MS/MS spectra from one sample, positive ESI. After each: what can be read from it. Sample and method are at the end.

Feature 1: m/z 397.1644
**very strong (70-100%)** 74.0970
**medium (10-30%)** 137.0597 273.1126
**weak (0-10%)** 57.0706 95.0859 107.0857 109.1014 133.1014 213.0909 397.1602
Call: Best ion formula, uncertain: C23H25O6+. Some main peaks are unassigned, so the spectrum may be mixed. RT 6.0 min.

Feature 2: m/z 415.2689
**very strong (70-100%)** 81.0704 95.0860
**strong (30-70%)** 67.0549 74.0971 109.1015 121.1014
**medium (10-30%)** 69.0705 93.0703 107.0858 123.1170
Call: Likely formula C22H38O7 ([M+H]+, ion C22H39O7+). (p = 0.76). RT 6.0 min.
Fragment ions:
- m/z 67.0549 C5H7+
- m/z 69.0705 C5H9+
- m/z 81.0704 C6H9+
- m/z 93.0703 C7H9+
- m/z 95.0860 C7H11+
- m/z 107.0858 C8H11+
- m/z 109.1015 C8H13+

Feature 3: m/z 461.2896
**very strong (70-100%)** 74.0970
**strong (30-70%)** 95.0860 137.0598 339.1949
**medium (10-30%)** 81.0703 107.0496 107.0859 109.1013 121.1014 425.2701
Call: Best ion formula, uncertain: C27H41O6+. The call may need more than this one scan. (p = 0.74). RT 6.0 min.
Fragment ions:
- m/z 81.0703 C6H9+
- m/z 95.0860 C7H11+
- m/z 107.0496 C7H7O+
- m/z 107.0859 C8H11+
- m/z 109.1013 C8H13+
- m/z 137.0598 C8H9O2+
- m/z 425.2701 C27H37O4+ loss of 2 H2O

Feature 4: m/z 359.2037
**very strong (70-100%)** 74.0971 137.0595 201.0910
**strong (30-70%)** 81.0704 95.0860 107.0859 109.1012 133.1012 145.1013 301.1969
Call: Best ion formula, uncertain: C16H32NaO7+. This scan alone may not settle the call. (p = 0.89). RT 5.9 min.
Fragment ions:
- m/z 81.0704 C6H9+
- m/z 95.0860 C7H11+
- m/z 107.0859 C8H11+
- m/z 109.1012 C8H13+
- m/z 137.0595 C8H9O2+

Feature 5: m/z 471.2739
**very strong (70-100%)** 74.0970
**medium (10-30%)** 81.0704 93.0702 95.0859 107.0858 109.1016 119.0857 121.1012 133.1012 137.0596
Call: Best ion formula, uncertain: C28H39O6+. The call may need more than this one scan. (p = 0.63). RT 6.0 min.
Fragment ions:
- m/z 81.0704 C6H9+
- m/z 93.0702 C7H9+
- m/z 95.0859 C7H11+
- m/z 107.0858 C8H11+
- m/z 109.1016 C8H13+
- m/z 119.0857 C9H11+
- m/z 137.0596 C8H9O2+

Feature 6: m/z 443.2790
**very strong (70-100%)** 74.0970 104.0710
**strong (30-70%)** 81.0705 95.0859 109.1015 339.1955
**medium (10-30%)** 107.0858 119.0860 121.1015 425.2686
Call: Best ion formula, uncertain: C27H39O5+. (p = 0.59). RT 6.0 min.
Fragment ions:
- m/z 81.0705 C6H9+
- m/z 95.0859 C7H11+
- m/z 107.0858 C8H11+
- m/z 109.1015 C8H13+
- m/z 119.0860 C9H11+
- m/z 339.1955 C22H27O3+ loss of C5H12O2
- m/z 425.2686 C27H37O4+ loss of H2O

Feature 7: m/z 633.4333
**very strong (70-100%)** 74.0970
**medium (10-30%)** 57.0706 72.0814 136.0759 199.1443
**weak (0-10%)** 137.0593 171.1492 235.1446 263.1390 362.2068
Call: Low-mass fragments fit 171.1492 C9H19N2O+, 136.0759 C8H10NO+. RT 6.0 min.

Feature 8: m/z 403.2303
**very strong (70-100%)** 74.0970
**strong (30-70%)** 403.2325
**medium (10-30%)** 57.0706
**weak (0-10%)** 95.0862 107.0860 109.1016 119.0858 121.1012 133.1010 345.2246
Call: Ion formula C18H36NaO8+; adduct and structure open. This scan alone may not settle the call. Some main peaks are unassigned, so the spectrum may be mixed. RT 6.0 min.

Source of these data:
Source given for the study: environmental samples
Instrument: Q Exactive HF
Preparation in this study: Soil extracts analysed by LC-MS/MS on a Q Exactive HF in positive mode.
Method: positive mode LC-MS/MS, Q Exactive HF
Setting: forest
Material: forest soil
Data set: Tuebingen Forest Soil Meta-Metabolome
